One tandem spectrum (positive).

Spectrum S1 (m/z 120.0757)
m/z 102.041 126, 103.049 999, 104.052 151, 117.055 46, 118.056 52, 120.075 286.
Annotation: Ranked ion formulas (unconfirmed): C3H10N3O2+ 0.74. If right, neutral C3H9N3O2, [M+H]+. Precursor loses NH3 to 103.049. RT 0.5 min.

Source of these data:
Source given for the study: animalia
Mass spectrometer: maXis
Preparation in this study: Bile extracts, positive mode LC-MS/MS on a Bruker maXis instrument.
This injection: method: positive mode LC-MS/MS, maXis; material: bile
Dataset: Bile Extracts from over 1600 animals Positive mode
